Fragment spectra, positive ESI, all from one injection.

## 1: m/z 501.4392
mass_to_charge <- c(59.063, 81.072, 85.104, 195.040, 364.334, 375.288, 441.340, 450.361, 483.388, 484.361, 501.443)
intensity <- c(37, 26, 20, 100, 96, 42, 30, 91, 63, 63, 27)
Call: Best ion formula, uncertain: C32H57N2O2+. This ion alone may not settle the call. Eluted at 4.5 min.

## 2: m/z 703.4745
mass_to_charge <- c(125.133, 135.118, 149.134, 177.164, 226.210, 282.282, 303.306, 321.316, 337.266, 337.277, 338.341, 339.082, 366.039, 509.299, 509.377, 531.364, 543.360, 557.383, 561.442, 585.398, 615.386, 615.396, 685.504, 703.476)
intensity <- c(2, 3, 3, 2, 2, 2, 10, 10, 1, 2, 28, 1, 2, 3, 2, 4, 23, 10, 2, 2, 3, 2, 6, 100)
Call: Low-mass fragments fit 149.134 C11H17+, 135.118 C10H15+, 125.133 C9H17+. Eluted at 4.5 min.

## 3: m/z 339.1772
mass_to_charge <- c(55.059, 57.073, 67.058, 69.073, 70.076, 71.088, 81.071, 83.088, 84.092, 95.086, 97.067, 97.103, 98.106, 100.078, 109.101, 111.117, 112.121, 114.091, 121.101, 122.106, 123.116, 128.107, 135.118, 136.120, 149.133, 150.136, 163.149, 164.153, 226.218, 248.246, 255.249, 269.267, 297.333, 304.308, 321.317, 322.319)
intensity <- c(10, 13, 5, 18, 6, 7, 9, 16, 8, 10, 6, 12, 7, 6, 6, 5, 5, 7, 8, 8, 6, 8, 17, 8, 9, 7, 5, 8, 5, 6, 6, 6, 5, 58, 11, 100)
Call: Low-mass fragments fit 163.149 C12H19+, 149.133 C11H17+, 135.118 C10H15+, 111.117 C8H15+, 109.101 C8H13+, 95.086 C7H11+, 81.071 C6H9+. Eluted at 4.6 min.

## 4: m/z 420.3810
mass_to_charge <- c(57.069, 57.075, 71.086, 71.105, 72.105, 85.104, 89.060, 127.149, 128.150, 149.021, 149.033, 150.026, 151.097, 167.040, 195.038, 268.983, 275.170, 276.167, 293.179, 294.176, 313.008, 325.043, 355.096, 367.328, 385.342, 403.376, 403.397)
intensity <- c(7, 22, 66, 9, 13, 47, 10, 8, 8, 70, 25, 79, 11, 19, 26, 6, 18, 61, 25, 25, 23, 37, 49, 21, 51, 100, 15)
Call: Low-mass fragments fit 127.149 C9H19+, 89.060 C4H9O2+, 71.086 C5H11+, 57.069 C4H9+. Eluted at 4.7 min.

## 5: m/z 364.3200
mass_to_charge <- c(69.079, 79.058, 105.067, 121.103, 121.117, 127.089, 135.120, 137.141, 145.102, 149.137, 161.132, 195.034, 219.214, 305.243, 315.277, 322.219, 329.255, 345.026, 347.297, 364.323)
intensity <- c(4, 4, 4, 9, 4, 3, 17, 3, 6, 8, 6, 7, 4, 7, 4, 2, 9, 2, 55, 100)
ann <- c(NA, NA, NA, NA, NA, NA, NA, NA, "C11H13+", NA, "C12H17+", NA, NA, NA, NA, NA, NA, NA, "C23H39O2+ (loss of NH3)", "C23H42NO2+ precursor")
Call: Best ion formula, uncertain: C23H42NO2+. (p = 0.84). Eluted at 4.9 min.

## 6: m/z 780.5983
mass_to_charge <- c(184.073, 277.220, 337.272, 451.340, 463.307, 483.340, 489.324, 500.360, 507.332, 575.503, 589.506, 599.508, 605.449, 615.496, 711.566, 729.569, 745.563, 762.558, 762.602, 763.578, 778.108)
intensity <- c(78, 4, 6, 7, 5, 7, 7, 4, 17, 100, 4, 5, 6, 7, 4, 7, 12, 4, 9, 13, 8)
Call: Mass differences fit NH3 to 763.578, H2O + NH3 to 745.563. Eluted at 6.1 min.

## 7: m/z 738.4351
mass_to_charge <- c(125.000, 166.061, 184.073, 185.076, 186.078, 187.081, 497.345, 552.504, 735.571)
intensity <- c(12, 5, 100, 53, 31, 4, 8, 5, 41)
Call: Tentatively the lipid PS 33:6 (C39H64NO10P, [M+H]+). Eluted at 6.5 min.

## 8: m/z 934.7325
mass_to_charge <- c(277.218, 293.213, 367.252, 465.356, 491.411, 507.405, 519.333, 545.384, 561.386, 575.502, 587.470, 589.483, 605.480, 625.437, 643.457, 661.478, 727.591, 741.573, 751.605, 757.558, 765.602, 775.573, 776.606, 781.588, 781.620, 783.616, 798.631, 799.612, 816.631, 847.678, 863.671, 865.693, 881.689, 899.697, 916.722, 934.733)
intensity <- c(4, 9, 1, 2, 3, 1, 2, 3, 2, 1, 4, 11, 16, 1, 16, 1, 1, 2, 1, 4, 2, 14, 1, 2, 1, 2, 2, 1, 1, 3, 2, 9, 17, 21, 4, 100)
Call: Mass differences fit H2O to 916.722, H2O + NH3 to 899.697. Eluted at 6.6 min.

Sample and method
Study organism: Homo sapiens/Rattus norvegicus
Sample: method: QTOF positive mode
Project: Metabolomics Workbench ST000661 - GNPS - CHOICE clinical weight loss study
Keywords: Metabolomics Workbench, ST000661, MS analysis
